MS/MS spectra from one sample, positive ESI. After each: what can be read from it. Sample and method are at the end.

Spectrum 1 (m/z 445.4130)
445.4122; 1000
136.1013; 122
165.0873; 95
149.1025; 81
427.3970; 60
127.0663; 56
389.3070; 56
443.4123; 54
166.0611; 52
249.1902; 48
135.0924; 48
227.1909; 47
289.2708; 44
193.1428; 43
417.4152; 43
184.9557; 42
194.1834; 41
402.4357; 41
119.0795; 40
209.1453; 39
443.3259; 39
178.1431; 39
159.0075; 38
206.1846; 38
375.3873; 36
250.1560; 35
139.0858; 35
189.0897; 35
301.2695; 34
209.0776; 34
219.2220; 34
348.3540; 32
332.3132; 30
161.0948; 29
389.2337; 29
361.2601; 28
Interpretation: Losses from the precursor: CO to 417.4152. Small ions: 139.0858 C7H11N2O+, 119.0795 C4H11N2O2+. Elutes at 12.7 min.

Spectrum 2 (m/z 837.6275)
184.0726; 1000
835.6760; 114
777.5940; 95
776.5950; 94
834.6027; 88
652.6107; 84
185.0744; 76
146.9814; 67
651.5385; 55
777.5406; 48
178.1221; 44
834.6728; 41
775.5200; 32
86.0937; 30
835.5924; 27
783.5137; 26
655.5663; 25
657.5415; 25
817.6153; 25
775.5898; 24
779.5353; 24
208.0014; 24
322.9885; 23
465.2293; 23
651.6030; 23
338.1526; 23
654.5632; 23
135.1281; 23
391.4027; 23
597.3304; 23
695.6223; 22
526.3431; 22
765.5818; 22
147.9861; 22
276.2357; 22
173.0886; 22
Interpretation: A weak lead: PC 36:1;O2, C44H86NO10P, [M+NH4]+. (p = 0.54). Elutes at 13.1 min.
Peaks: 178.1221 C11H16NO+; 777.5940 C43H86O9P+ loss of CH4N2O

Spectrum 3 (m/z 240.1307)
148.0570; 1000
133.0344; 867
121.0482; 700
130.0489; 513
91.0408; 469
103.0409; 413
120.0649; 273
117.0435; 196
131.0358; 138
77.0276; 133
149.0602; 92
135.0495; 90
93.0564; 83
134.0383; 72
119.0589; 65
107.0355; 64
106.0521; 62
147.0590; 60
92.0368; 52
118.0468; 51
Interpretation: Small ions: 130.0489 C5H8NO3+, 120.0649 C4H10NO3+. Elutes at 0.3 min.

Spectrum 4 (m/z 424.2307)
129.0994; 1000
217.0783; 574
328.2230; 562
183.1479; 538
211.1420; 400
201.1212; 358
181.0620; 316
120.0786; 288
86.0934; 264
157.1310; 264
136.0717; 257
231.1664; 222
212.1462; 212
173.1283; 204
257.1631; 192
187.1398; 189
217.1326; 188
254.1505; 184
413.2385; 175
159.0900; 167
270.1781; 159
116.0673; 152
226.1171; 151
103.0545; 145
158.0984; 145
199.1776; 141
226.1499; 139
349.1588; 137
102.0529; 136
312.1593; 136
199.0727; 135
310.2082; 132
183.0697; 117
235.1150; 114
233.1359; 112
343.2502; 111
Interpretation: Small ions: 159.0900 C10H11N2+, 103.0545 C8H7+. Often a marker: 159.0900 (tryptophan immonium); isomers are possible. Elutes at 3.7 min.

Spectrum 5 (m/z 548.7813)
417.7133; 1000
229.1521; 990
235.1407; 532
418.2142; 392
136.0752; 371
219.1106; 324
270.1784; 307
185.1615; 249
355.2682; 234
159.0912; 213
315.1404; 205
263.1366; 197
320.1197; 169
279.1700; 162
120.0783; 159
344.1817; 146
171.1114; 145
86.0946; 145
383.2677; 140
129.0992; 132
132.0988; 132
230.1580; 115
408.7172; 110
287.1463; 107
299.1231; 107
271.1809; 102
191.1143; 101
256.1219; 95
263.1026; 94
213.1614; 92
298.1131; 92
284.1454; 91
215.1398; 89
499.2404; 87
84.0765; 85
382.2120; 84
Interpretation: Small ions: 136.0752 C8H10NO+. Often a marker: 136.0752 (tyrosine immonium); isomers are possible. Elutes at 3.9 min.

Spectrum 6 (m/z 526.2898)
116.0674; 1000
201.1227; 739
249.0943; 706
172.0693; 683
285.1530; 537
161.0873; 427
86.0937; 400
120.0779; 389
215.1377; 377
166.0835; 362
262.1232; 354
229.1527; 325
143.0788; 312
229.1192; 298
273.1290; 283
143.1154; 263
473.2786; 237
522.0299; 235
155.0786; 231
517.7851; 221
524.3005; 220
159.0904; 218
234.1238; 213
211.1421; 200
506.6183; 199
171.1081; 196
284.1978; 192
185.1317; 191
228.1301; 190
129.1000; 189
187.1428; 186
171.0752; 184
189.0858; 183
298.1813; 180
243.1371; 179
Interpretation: Small ions: 172.0693 C6H10N3O3+, 159.0904 C10H11N2+. Often a marker: 159.0904 (tryptophan immonium); isomers are possible. Elutes at 3.7 min.

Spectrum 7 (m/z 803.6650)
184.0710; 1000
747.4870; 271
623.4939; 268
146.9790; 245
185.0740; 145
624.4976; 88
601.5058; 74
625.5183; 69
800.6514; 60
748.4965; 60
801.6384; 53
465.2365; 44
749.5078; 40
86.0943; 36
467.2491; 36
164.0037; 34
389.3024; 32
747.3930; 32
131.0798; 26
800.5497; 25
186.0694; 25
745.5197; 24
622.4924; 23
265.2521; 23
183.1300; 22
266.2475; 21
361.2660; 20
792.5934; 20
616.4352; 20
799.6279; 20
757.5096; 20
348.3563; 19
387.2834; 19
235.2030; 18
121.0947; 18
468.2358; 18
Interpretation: A weak lead: PC O-38:1, C46H92NO7P, [M+H]+. What was isolated is the M+1 isotope of that ion. (p = 0.56). Elutes at 11.2 min.

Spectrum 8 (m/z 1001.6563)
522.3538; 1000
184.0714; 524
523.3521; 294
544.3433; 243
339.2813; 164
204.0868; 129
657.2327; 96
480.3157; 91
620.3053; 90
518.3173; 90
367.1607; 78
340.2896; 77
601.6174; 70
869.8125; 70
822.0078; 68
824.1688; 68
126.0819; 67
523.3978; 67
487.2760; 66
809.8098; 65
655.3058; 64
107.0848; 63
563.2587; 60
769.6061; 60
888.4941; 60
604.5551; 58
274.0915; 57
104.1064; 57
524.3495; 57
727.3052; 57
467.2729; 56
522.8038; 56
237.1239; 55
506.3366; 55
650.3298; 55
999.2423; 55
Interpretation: Small ions: 107.0848 C8H11+, 104.1064 C5H14NO+. Elutes at 6.8 min.

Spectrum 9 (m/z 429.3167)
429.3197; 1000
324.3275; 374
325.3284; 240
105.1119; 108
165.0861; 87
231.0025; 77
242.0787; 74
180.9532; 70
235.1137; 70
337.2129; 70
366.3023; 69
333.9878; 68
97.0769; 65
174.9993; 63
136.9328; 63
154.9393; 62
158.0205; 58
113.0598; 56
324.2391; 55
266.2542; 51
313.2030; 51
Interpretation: Small ions: 113.0598 C6H9O2+, 105.1119 C3H13N4+. Elutes at 7.5 min.

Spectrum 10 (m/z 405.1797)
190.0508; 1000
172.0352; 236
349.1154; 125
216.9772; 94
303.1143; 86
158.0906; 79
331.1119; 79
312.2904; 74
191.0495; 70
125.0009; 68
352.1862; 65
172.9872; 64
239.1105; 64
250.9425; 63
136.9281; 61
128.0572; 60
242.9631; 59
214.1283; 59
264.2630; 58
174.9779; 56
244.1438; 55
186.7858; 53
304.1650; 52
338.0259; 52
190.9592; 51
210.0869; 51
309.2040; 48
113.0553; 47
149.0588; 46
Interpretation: Losses from the precursor: C4H8 to 349.1154. Small ions: 158.0906 C6H12N3O2+. Elutes at 6.4 min.

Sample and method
Sample origin: Homo sapiens
Acquired on: maXis
Extract: ethyl acetate and methanol
Method: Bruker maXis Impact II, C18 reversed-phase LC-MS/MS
Material: sputum
Clinical group: cystic fibrosis
Title: Longitudinal CF Sputum Samples
Accession: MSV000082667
